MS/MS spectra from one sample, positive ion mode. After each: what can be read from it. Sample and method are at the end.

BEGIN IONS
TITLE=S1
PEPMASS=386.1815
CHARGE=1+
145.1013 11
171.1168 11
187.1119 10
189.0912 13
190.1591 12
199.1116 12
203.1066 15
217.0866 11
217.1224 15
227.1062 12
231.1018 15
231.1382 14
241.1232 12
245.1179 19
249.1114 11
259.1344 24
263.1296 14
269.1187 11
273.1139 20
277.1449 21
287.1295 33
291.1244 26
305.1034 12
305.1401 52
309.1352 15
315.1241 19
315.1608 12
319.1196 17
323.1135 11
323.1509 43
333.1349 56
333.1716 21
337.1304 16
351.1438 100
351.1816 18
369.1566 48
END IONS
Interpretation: The ion is C18H28NO8+. This scan alone may not settle the call. Eluted at 5.2 min.

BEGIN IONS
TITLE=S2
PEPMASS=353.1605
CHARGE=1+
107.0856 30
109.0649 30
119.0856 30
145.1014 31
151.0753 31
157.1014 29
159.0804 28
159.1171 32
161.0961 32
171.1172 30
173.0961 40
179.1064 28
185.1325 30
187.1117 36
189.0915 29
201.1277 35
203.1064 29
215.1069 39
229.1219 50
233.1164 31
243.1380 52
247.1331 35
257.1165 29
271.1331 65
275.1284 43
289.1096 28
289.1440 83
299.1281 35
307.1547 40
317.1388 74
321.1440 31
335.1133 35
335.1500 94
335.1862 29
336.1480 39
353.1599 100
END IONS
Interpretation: Tentative composition C18H25O7+. Eluted at 5.2 min.
Peak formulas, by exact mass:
- m/z 353.1599 C18H25O7+ (precursor)
- m/z 317.1388 C18H21O5+ loss of 2 H2O
- m/z 307.1547 C17H23O5+ loss of CH2O2
- m/z 299.1281 C18H19O4+ loss of 3 H2O
- m/z 289.1440 C17H21O4+ loss of CH2O2 + H2O
- m/z 275.1284 C16H19O4+ loss of C2H6O3
- m/z 271.1331 C17H19O3+ loss of CH6O4
- m/z 257.1165 C16H17O3+ loss of C2H8O4
- m/z 247.1331 C15H19O3+
- m/z 243.1380 C16H19O2+
- m/z 233.1164 C14H17O3+
- m/z 229.1219 C15H17O2+
- m/z 215.1069 C14H15O2+
- m/z 203.1064 C13H15O2+
- m/z 201.1277 C14H17O+
- m/z 189.0915 C12H13O2+
- m/z 187.1117 C13H15O+
- m/z 185.1325 C14H17+
- m/z 179.1064 C11H15O2+
- m/z 173.0961 C12H13O+
- m/z 171.1172 C13H15+
- m/z 161.0961 C11H13O+
- m/z 159.1171 C12H15+
- m/z 159.0804 C11H11O+
- m/z 157.1014 C12H13+
- m/z 151.0753 C9H11O2+
- m/z 145.1014 C11H13+
- m/z 119.0856 C9H11+
- m/z 109.0649 C7H9O+
- m/z 107.0856 C8H11+

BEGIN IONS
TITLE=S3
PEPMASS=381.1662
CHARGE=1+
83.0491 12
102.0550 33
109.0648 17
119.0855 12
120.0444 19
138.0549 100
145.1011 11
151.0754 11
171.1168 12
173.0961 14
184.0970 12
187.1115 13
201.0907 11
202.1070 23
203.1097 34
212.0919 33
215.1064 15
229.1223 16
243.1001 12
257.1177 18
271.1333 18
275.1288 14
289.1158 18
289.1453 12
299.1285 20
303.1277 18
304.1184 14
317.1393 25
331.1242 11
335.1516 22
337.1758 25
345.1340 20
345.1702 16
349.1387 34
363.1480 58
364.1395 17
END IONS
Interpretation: Mass differences fit NH3 to 364.1395, CH4O to 349.1387, CO2 to 337.1758. Low-mass fragments fit 171.1168 C13H15+, 151.0754 C9H11O2+, 145.1011 C11H13+, 138.0549 C7H8NO2+, 119.0855 C9H11+, 109.0648 C7H9O+, 102.0550 C4H8NO2+, 83.0491 C5H7O+. Eluted at 5.2 min.

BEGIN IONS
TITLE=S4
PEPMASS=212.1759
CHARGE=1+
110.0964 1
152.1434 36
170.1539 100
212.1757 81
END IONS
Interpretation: Likely formula C11H21N3O ([M+H]+, ion C11H22N3O+). Eluted at 5.3 min.
Peak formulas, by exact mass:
- m/z 212.1757 C11H22N3O+ (precursor)
- m/z 170.1539 C10H20NO+ loss of CH2N2
- m/z 152.1434 C10H18N+ loss of CH4N2O

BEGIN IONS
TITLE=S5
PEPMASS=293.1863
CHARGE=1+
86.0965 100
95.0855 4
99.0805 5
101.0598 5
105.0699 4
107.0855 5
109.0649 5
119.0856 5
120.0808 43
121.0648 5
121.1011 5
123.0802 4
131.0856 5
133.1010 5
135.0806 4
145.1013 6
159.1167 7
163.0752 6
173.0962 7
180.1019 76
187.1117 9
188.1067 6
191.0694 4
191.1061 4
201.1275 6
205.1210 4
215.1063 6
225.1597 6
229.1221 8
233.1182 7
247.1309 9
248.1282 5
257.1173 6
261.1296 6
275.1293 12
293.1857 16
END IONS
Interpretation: Tentatively COC(=O)C(Cc1ccccc1)NC(=O)C(N)CC(C)C or a related isomer (C16H24N2O3, [M+H]+). Likely class: Carboxylic acids and derivatives. Eluted at 5.3 min.
Ranked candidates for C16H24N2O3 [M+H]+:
- COC(=O)C(Cc1ccccc1)NC(=O)C(N)CC(C)C, p=39%
- something else, p=61%
Peak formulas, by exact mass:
- m/z 293.1857 C16H25N2O3+ (precursor)
- m/z 248.1282 C14H18NO3+ loss of C2H7N
- m/z 229.1221 C15H17O2+ loss of CH8N2O
- m/z 225.1597 C12H21N2O2+ loss of C4H4O
- m/z 215.1063 C14H15O2+ loss of C2H10N2O
- m/z 201.1275 C14H17O+ loss of C2H8N2O2
- m/z 191.1061 C12H15O2+
- m/z 191.0694 C11H11O3+
- m/z 188.1067 C12H14NO+
- m/z 187.1117 C13H15O+
- m/z 180.1019 C10H14NO2+
- m/z 173.0962 C12H13O+
- m/z 163.0752 C10H11O2+
- m/z 159.1167 C12H15+
- m/z 145.1013 C11H13+
- m/z 135.0806 C9H11O+
- m/z 133.1010 C10H13+
- m/z 131.0856 C10H11+
- m/z 123.0802 C8H11O+
- m/z 121.1011 C9H13+
- m/z 121.0648 C8H9O+
- m/z 120.0808 C8H10N+
- m/z 119.0856 C9H11+
- m/z 109.0649 C7H9O+
- m/z 107.0855 C8H11+
- m/z 105.0699 C8H9+
- m/z 101.0598 C5H9O2+
- m/z 99.0805 C6H11O+
- m/z 95.0855 C7H11+
- m/z 86.0965 C5H12N+

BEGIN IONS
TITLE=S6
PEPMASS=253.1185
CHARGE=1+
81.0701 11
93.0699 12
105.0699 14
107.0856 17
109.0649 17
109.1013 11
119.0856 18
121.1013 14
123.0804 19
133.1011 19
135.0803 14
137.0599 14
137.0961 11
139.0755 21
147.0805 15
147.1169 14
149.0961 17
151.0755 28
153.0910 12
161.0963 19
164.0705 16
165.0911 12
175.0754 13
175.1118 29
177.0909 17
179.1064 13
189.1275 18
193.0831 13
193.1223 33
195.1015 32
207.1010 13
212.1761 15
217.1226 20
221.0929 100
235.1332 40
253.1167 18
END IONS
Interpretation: Likely formula C12H16N2O4 ([M+H]+, ion C12H17N2O4+). This scan alone may not settle the call. Eluted at 5.5 min.
Peak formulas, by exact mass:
- m/z 253.1167 C12H17N2O4+ (precursor)
- m/z 221.0929 C11H13N2O3+ loss of CH4O
- m/z 195.1015 C11H15O3+ loss of CH2N2O
- m/z 179.1064 C11H15O2+ loss of CH2N2O2
- m/z 177.0909 C11H13O2+ loss of CH4N2O2
- m/z 175.0754 C11H11O2+ loss of CH6N2O2
- m/z 165.0911 C10H13O2+ loss of C2H4N2O2
- m/z 164.0705 C9H10NO2+ loss of C3H7NO2
- m/z 161.0963 C11H13O+ loss of CH4N2O3
- m/z 153.0910 C9H13O2+
- m/z 151.0755 C9H11O2+
- m/z 149.0961 C10H13O+
- m/z 147.1169 C11H15+
- m/z 147.0805 C10H11O+
- m/z 139.0755 C8H11O2+
- m/z 137.0961 C9H13O+
- m/z 137.0599 C8H9O2+
- m/z 135.0803 C9H11O+
- m/z 133.1011 C10H13+
- m/z 123.0804 C8H11O+
- m/z 121.1013 C9H13+
- m/z 119.0856 C9H11+
- m/z 109.1013 C8H13+
- m/z 109.0649 C7H9O+
- m/z 107.0856 C8H11+
- m/z 105.0699 C8H9+
- m/z 93.0699 C7H9+
- m/z 81.0701 C6H9+

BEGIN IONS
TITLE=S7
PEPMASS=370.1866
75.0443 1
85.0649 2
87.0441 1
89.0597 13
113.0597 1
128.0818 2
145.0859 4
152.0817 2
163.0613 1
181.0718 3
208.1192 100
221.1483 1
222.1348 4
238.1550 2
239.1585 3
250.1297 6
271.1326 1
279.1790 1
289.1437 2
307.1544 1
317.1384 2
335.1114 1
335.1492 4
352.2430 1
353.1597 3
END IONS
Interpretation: Tentative composition C18H28NO7+. Eluted at 5.5 min.

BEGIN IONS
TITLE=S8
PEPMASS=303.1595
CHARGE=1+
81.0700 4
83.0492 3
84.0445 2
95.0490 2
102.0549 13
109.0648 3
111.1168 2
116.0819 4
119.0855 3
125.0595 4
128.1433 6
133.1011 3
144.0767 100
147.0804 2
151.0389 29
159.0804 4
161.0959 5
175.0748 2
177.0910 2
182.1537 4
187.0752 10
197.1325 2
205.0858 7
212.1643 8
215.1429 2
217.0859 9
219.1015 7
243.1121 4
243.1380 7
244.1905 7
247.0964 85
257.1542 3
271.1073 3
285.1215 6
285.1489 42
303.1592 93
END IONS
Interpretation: The ion is C18H23O4+. Eluted at 5.7 min.
Peak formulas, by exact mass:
- m/z 303.1592 C18H23O4+ (precursor)
- m/z 285.1489 C18H21O3+ loss of H2O
- m/z 247.0964 C14H15O4+ loss of C4H8
- m/z 243.1380 C16H19O2+ loss of C2H4O2
- m/z 219.1015 C13H15O3+ loss of C5H8O
- m/z 217.0859 C13H13O3+ loss of C5H10O
- m/z 205.0858 C12H13O3+ loss of C6H10O
- m/z 187.0752 C12H11O2+
- m/z 161.0959 C11H13O+
- m/z 151.0389 C8H7O3+
- m/z 125.0595 C7H9O2+
- m/z 81.0700 C6H9+

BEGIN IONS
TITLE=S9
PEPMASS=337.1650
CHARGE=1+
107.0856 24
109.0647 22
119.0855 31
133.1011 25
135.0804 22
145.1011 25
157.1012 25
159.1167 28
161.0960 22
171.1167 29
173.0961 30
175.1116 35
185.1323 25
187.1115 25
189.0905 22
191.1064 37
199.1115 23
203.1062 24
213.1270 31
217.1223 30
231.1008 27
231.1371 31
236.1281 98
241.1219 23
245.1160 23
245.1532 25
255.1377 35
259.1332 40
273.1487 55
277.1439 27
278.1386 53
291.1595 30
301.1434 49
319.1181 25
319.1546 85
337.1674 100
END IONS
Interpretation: Mass differences fit H2O to 319.1546, 2 H2O to 301.1434, CH2O2 + H2O to 273.1487, C6H10O4 to 191.1064. Low-mass fragments fit 171.1167 C13H15+, 159.1167 C12H15+, 157.1012 C12H13+, 145.1011 C11H13+, 135.0804 C9H11O+, 133.1011 C10H13+, 119.0855 C9H11+, 109.0647 C7H9O+, 107.0856 C8H11+. Eluted at 5.8 min.

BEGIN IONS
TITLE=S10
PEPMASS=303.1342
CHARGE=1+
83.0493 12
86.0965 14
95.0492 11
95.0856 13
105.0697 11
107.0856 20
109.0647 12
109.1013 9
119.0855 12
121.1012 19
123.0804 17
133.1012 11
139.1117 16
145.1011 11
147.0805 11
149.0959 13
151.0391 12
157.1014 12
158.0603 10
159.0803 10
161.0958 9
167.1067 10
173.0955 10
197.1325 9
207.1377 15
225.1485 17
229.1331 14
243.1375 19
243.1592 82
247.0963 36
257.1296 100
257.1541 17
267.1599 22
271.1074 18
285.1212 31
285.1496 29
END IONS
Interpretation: Likely formula C16H18N2O4 ([M+H]+, ion C16H19N2O4+). This scan alone may not settle the call. Eluted at 5.9 min.
Ranked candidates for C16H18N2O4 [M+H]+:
- C=CC1=C(C)C(=CC2=C(C)C(CCC(=O)O)C(=O)N2)NC1=O, p=9%
- C=CC1=C(C)C(=O)NC1=CC1=C(C)C(CCC(=O)O)C(=O)N1, p=4%
- something else, p=87%
Peak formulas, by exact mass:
- m/z 271.1074 C15H15N2O3+ loss of CH4O
- m/z 247.0963 C14H15O4+ loss of C2H4N2
- m/z 229.1331 C14H17N2O+ loss of C2H2O3
- m/z 207.1377 C13H19O2+ loss of C3N2O2
- m/z 197.1325 C15H17+
- m/z 173.0955 C12H13O+
- m/z 167.1067 C10H15O2+
- m/z 161.0958 C11H13O+
- m/z 159.0803 C11H11O+
- m/z 158.0603 C10H8NO+
- m/z 157.1014 C12H13+
- m/z 151.0391 C8H7O3+
- m/z 149.0959 C10H13O+
- m/z 147.0805 C10H11O+
- m/z 145.1011 C11H13+
- m/z 139.1117 C9H15O+
- m/z 133.1012 C10H13+
- m/z 123.0804 C8H11O+
- m/z 121.1012 C9H13+
- m/z 119.0855 C9H11+
- m/z 109.1013 C8H13+
- m/z 109.0647 C7H9O+
- m/z 107.0856 C8H11+
- m/z 105.0697 C8H9+
- m/z 95.0856 C7H11+
- m/z 95.0492 C6H7O+
- m/z 86.0965 C5H12N+
- m/z 83.0493 C5H7O+

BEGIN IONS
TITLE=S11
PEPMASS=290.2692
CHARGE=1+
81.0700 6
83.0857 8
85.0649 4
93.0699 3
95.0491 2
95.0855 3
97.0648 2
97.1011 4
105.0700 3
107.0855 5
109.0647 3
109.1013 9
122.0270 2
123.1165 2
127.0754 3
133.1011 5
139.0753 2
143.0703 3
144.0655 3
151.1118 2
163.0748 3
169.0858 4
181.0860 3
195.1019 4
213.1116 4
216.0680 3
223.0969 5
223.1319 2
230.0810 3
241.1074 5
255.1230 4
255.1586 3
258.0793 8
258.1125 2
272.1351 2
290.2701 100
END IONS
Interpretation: Low-mass fragments fit 85.0649 C5H9O+, 83.0857 C6H11+, 81.0700 C6H9+. Eluted at 5.9 min.

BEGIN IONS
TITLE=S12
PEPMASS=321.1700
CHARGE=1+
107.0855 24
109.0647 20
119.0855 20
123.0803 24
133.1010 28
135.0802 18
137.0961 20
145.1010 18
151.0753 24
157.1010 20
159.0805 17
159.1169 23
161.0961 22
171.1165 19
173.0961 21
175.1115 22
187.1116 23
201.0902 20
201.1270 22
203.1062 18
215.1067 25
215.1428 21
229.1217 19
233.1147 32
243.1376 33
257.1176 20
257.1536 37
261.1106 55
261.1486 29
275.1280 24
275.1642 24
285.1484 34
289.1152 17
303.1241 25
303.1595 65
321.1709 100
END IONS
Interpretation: Likely formula C18H24O5 ([M+H]+, ion C18H25O5+). Eluted at 6.0 min.
Peak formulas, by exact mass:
- m/z 321.1709 C18H25O5+ (precursor)
- m/z 303.1595 C18H23O4+ loss of H2O
- m/z 285.1484 C18H21O3+ loss of 2 H2O
- m/z 275.1642 C17H23O3+ loss of CH2O2
- m/z 275.1280 C16H19O4+ loss of C2H6O
- m/z 261.1486 C16H21O3+ loss of C2H4O2
- m/z 257.1536 C17H21O2+ loss of CH2O2 + H2O
- m/z 257.1176 C16H17O3+ loss of C2H8O2
- m/z 243.1376 C16H19O2+ loss of C2H6O3
- m/z 229.1217 C15H17O2+ loss of C3H8O3
- m/z 215.1428 C15H19O+
- m/z 215.1067 C14H15O2+
- m/z 203.1062 C13H15O2+
- m/z 201.1270 C14H17O+
- m/z 201.0902 C13H13O2+
- m/z 187.1116 C13H15O+
- m/z 175.1115 C12H15O+
- m/z 173.0961 C12H13O+
- m/z 171.1165 C13H15+
- m/z 161.0961 C11H13O+
- m/z 159.1169 C12H15+
- m/z 159.0805 C11H11O+
- m/z 157.1010 C12H13+
- m/z 151.0753 C9H11O2+
- m/z 145.1010 C11H13+
- m/z 137.0961 C9H13O+
- m/z 135.0802 C9H11O+
- m/z 133.1010 C10H13+
- m/z 123.0803 C8H11O+
- m/z 119.0855 C9H11+
- m/z 109.0647 C7H9O+
- m/z 107.0855 C8H11+

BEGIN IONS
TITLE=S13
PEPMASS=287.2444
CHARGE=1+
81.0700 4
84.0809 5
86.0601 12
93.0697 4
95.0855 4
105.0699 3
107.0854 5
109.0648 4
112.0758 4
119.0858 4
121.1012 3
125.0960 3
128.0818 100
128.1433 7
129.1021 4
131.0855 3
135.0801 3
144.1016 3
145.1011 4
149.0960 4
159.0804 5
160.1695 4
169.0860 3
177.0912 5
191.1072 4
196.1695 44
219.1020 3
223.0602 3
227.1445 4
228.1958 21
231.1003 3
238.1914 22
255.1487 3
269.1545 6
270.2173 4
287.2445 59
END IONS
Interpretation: Likely formula C14H30N4O2 ([M+H]+, ion C14H31N4O2+). Eluted at 6.0 min.
Peak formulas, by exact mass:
- m/z 287.2445 C14H31N4O2+ (precursor)
- m/z 238.1914 C13H24N3O+ loss of CH7NO
- m/z 228.1958 C13H26NO2+ loss of CH5N3
- m/z 196.1695 C12H22NO+ loss of C2H9N3O
- m/z 160.1695 C9H22NO+
- m/z 129.1021 C6H13N2O+
- m/z 128.1433 C8H18N+
- m/z 128.0818 C5H10N3O+
- m/z 109.0648 C7H9O+
- m/z 107.0854 C8H11+
- m/z 86.0601 C4H8NO+
- m/z 84.0809 C5H10N+

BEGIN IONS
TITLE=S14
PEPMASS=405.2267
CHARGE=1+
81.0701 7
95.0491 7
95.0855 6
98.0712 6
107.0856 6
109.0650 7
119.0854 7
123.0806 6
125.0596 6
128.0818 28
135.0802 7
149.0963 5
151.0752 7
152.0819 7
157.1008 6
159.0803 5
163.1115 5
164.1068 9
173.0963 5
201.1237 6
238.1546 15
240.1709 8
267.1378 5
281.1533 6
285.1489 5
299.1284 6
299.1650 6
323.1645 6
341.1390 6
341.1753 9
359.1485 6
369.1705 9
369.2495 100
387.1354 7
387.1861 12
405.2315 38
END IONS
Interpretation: Mass differences fit HCl to 369.2495. Low-mass fragments fit 164.1068 C10H14NO+, 163.1115 C11H15O+, 157.1008 C12H13+, 152.0819 C7H10N3O+, 149.0963 C10H13O+, 135.0802 C9H11O+, 128.0818 C5H10N3O+, 125.0596 C7H9O2+, 123.0806 C8H11O+, 119.0854 C9H11+, 109.0650 C7H9O+, 107.0856 C8H11+, 98.0712 C4H8N3+, 95.0855 C7H11+, 95.0491 C6H7O+, 81.0701 C6H9+. Eluted at 6.0 min.

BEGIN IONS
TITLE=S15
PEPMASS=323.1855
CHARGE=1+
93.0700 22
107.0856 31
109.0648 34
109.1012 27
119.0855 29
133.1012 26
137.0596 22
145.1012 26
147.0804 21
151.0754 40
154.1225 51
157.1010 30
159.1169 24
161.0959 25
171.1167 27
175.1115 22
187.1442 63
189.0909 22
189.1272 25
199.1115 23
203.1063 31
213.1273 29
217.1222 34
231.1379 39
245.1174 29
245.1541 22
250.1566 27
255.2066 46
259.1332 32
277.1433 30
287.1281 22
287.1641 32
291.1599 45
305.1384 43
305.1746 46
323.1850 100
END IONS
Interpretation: Tentative composition C18H27O5+. Eluted at 6.2 min.
Peak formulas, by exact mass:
- m/z 323.1850 C18H27O5+ (precursor)
- m/z 305.1746 C18H25O4+ loss of H2O
- m/z 291.1599 C17H23O4+ loss of CH4O
- m/z 287.1641 C18H23O3+ loss of 2 H2O
- m/z 277.1433 C16H21O4+ loss of C2H6O
- m/z 259.1332 C16H19O3+ loss of C2H8O2
- m/z 250.1566 C15H22O3+•
- m/z 245.1541 C16H21O2+ loss of C2H6O3
- m/z 245.1174 C15H17O3+ loss of C3H10O2
- m/z 231.1379 C15H19O2+ loss of C3H8O3
- m/z 217.1222 C14H17O2+
- m/z 213.1273 C15H17O+
- m/z 203.1063 C13H15O2+
- m/z 189.1272 C13H17O+
- m/z 189.0909 C12H13O2+
- m/z 175.1115 C12H15O+
- m/z 171.1167 C13H15+
- m/z 161.0959 C11H13O+
- m/z 159.1169 C12H15+
- m/z 157.1010 C12H13+
- m/z 151.0754 C9H11O2+
- m/z 147.0804 C10H11O+
- m/z 145.1012 C11H13+
- m/z 137.0596 C8H9O2+
- m/z 133.1012 C10H13+
- m/z 119.0855 C9H11+
- m/z 109.1012 C8H13+
- m/z 109.0648 C7H9O+
- m/z 107.0856 C8H11+
- m/z 93.0700 C7H9+

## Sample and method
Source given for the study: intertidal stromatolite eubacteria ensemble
MS platform: Q Exactive
Study design: Dissolved organic matter in water from an intertidal stromatolite barrage pool was profiled at ten flagged sites over two days. The data pair with extracts of stromatolite substrate cores from the same site. Site S9 is marine water.
Site: S9
Setting: marine water
Material: pool water (dissolved organic matter)
Method: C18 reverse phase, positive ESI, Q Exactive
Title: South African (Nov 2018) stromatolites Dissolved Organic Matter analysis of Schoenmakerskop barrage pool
